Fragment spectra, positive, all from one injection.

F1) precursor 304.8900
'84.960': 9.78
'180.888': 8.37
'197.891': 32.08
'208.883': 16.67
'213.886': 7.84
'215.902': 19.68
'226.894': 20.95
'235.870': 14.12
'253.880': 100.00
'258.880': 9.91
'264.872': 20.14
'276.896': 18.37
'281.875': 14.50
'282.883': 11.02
Likely inorganic or metal-containing ion. Estimated probability 0.80. Retention 8.4 min.

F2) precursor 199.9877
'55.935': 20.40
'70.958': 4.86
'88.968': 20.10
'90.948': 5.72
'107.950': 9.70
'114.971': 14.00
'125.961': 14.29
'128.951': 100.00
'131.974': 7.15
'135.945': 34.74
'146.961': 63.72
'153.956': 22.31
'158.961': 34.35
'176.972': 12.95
Likely inorganic or metal-containing ion. Estimated probability 0.80. Retention 8.5 min.

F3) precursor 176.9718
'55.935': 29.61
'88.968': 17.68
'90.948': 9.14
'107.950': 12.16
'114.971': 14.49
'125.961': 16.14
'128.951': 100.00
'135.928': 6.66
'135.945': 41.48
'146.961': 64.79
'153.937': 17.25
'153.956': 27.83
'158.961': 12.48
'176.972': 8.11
Likely inorganic or metal-containing ion. Estimated probability 0.80. Retention 8.5 min.

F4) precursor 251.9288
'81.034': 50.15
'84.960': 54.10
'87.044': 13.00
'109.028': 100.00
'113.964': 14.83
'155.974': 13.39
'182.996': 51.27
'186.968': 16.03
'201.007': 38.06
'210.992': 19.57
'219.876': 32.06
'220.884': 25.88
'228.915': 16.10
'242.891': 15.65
Likely inorganic or metal-containing ion. This scan alone may not settle the call. Estimated probability 0.78. Retention 8.4 min.

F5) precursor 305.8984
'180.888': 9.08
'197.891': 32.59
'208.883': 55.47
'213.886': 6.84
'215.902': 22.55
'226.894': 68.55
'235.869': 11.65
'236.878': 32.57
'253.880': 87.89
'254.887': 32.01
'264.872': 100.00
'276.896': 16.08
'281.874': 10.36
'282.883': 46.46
Likely inorganic or metal-containing ion. Estimated probability 0.80. Retention 8.4 min.

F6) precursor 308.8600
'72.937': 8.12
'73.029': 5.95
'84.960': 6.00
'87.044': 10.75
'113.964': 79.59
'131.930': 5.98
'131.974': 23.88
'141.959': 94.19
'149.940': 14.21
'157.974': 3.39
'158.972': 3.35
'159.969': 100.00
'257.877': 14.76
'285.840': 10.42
Likely inorganic or metal-containing ion. Estimated probability 0.80. Retention 8.5 min.

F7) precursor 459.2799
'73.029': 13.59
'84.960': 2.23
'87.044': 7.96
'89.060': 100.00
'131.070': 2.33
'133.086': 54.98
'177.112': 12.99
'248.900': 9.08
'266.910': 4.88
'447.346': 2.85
[M+H]+ of C20H42O11; probably decaethylene glycol, OCCOCCOCCOCCOCCOCCOCCOCCOCCOCCO or a near isomer. Likely class: Organooxygen compounds. Estimated probability 0.88. Retention 8.4 min.
Ranked candidates for C20H42O11 [M+H]+: 0.46 decaethylene glycol, OCCOCCOCCOCCOCCOCCOCCOCCOCCOCCO; 0.54 none of these
Assigned peaks: 177.112 C8H17O4+; 133.086 C6H13O3+; 89.060 C4H9O2+; 87.044 C4H7O2+; 73.029 C3H5O2+

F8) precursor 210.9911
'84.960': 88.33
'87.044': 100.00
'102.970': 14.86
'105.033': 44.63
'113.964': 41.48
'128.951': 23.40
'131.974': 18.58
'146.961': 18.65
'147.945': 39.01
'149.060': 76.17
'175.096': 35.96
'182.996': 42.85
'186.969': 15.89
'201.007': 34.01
Likely inorganic or metal-containing ion. This scan alone may not settle the call. Estimated probability 0.78. Retention 8.4 min.

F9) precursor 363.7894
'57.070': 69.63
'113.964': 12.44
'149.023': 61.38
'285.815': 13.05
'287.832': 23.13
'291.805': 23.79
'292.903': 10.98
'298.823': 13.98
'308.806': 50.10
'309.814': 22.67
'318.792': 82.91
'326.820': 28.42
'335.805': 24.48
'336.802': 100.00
Likely inorganic or metal-containing ion. Estimated probability 0.80. Retention 8.4 min.

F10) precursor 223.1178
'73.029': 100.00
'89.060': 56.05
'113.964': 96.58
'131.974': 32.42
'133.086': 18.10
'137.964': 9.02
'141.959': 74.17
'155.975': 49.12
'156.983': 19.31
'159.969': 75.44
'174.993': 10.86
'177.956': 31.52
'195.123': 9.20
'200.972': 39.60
Tentatively 2-[2-[2-(2-hydroxyethoxy)ethoxy]ethoxy]ethyl formate, O=COCCOCCOCCOCCO or a related isomer (C9H18O6, [M+H]+). Much of the strong signal is not assigned to this ion. Retention 8.5 min.

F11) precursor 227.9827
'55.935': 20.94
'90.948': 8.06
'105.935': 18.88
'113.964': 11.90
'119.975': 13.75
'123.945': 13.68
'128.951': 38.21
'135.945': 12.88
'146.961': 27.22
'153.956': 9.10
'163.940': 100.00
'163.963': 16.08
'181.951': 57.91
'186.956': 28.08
Likely inorganic or metal-containing ion. Estimated probability 0.80. Retention 8.4 min.

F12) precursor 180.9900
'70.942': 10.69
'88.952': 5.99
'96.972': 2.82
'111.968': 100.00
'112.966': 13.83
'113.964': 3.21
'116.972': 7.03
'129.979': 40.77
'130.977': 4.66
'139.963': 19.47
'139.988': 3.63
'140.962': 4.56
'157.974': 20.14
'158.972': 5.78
Likely inorganic or metal-containing ion. Estimated probability 0.80. Retention 8.4 min.

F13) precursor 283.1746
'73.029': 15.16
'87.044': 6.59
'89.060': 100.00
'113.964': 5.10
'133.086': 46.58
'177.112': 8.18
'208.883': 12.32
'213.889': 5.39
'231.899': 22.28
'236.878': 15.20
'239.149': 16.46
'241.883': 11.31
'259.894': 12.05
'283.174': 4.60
[M+H]+ of C12H26O7; probably Hexaethylene glycol, OCCOCCOCCOCCOCCOCCO or a near isomer. Likely class: Organooxygen compounds. Estimated probability 0.85. Retention 8.4 min.
Ranked candidates for C12H26O7 [M+H]+: 0.43 Hexaethylene glycol, OCCOCCOCCOCCOCCOCCO; 0.57 none of these
Assigned peaks: 283.174 C12H27O7+ precursor; 239.149 C10H23O6+ loss of C2H4O; 177.112 C8H17O4+ loss of C4H10O3; 133.086 C6H13O3+ loss of C6H14O4; 89.060 C4H9O2+ loss of C8H18O5; 87.044 C4H7O2+ loss of C8H20O5; 73.029 C3H5O2+

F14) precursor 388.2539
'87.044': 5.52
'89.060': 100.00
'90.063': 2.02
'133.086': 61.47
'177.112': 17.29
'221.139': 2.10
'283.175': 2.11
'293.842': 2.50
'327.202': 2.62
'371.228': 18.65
[M+NH4]+ of C16H34O9, probably Octaethylene glycol, OCCOCCOCCOCCOCCOCCOCCOCCO. Likely class: Organooxygen compounds. Estimated probability 0.90. Retention 8.4 min.
Ranked candidates for C16H34O9 [M+NH4]+: 0.90 Octaethylene glycol, OCCOCCOCCOCCOCCOCCOCCOCCO; 0.10 none of these
Assigned peaks: 371.228 C16H35O9+ loss of NH3; 177.112 C8H17O4+ from *CCOCCOCCOCCO; 133.086 C6H13O3+ from *CCOCCOCCO; 89.060 C4H9O2+ from *CCOCCO; 87.044 C4H7O2+

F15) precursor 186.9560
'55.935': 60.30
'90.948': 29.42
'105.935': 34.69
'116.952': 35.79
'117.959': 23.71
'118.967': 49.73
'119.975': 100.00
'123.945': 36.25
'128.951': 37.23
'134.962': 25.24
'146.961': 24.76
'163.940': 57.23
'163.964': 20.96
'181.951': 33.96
Likely inorganic or metal-containing ion. Estimated probability 0.80. Retention 8.4 min.

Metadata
Source given for the study: environmental samples
MS platform: Q Exactive
Preparation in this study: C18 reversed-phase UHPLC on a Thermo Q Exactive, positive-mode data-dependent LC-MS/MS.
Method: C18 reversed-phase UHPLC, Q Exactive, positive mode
Dataset: EMP 500 Metabolomics
Keywords: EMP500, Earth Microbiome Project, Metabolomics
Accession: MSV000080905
